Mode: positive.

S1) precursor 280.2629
BIG PEAKS (>33%) at m/z 280.2627 [C18H34NO+ (precursor)]	263.2364 [C18H31O+ (NH3 lost)]	245.2257 [C18H29+ (H2O + NH3 lost)].
MID-SIZE PEAKS (8-33%) at m/z 109.1010 [C8H13+]	95.0854 [C7H11+]	149.1322 [C11H17+]	123.1165 [C9H15+]	163.1478 [C12H19+]	165.1635 [C12H21+]	128.1069 [C7H14NO+]	133.1008 [C10H13+]	135.1165 [C10H15+]	121.1011 [C9H13+]	114.0912 [C6H12NO+]	161.1323	175.1478	142.1224 [C8H16NO+]	97.1012 [C7H13+].
Likely the lipid FA 18:2 amide (C18H33NO, [M+H]+). (p = 0.82). Eluted at 1.3 min.

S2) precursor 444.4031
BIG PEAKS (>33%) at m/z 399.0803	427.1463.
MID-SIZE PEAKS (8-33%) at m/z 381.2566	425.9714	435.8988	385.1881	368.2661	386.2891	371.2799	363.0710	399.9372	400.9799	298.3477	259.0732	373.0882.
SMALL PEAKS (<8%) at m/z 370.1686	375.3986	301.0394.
Ion formula probably C26H54NO4+. This ion alone may not settle the call. Much of the strong signal is not assigned to this ion. Eluted at 2.6 min.

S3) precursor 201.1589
BIG PEAKS (>33%) at m/z 184.1328 [C10H18NO2+ (NH3 lost)].
MID-SIZE PEAKS (8-33%) at m/z 166.1223 [C10H16NO+ (H2O + NH3 lost)]	201.1592 [C10H21N2O2+ (precursor)]	121.1009 [C9H13+ (CH8N2O2 lost)]	156.1380 [C9H18NO+ (CH3NO lost)].
SMALL PEAKS (<8%) at m/z 139.1113 [C9H15O+ (CH6N2O lost)]	138.1274	149.0957.
[M+H]+ of C10H20N2O2; a weak lead is decanediamide, NC(=O)CCCCCCCCC(N)=O or something close to it. (p = 0.50). Eluted at 3.0 min.
Ranked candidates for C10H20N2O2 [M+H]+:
- decanediamide, NC(=O)CCCCCCCCC(N)=O: 0.38
- 2-methylnonanediamide, CC(CCCCCCC(N)=O)C(N)=O: 0.03
- other: 0.59

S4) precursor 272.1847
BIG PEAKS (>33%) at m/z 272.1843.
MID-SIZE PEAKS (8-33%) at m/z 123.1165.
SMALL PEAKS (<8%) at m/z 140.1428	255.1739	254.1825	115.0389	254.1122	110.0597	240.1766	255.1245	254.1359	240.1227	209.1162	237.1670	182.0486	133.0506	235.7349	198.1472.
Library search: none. Candidate ion formulas, none certain: C14H26NO4+, score 0.21. Losses from the precursor: C5H8O4 to 140.1428. By mass alone: 140.1428 C9H18N+, 133.0506 C6H5N4+, 123.1165 C9H15+, 115.0389 C5H7O3+, 110.0597 C6H8NO+. Eluted at 4.1 min.

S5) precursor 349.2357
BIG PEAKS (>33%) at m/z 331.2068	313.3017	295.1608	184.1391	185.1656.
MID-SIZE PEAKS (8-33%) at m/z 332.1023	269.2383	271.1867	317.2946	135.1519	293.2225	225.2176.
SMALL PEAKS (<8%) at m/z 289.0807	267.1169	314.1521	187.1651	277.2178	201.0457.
Ion formula C21H33O4+; adduct and structure open. A better scan would help confirm this. Much of the strong signal is not assigned to this ion. Eluted at 5.3 min.

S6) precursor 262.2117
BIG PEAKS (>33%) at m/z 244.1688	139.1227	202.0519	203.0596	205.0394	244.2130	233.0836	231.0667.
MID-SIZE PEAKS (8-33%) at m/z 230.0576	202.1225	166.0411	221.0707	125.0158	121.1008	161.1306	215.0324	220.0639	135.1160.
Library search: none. No confident formula. Eluted at 5.6 min.

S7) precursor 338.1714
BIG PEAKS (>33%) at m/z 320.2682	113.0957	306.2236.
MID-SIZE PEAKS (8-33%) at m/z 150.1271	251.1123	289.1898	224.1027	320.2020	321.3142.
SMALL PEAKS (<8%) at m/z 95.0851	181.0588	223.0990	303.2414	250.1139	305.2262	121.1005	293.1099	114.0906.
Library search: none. No confident formula. By mass alone: 150.1271 C10H16N+, 121.1005 C9H13+, 113.0957 C7H13O+, 95.0851 C7H11+. Eluted at 6.0 min.

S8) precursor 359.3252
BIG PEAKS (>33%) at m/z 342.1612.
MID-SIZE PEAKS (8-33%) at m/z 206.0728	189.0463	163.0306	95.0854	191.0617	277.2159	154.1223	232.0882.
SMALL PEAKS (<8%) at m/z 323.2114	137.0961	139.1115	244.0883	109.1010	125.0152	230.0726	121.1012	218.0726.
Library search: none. No confident formula. By mass alone: 154.1223 C9H16NO+, 139.1115 C9H15O+, 137.0961 C9H13O+, 109.1010 C8H13+, 95.0854 C7H11+. Eluted at 6.1 min.

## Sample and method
Organism: Mus musculus
Mass spectrometer: LTQ Orbitrap Velos
Time: 6 days
Strain: C57BL/6J
Method: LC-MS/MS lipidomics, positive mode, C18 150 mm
Material: brain cortex
Treatment: wild-type West Nile virus
Extract: MPLEx chloroform/methanol, lipid phase
Dataset: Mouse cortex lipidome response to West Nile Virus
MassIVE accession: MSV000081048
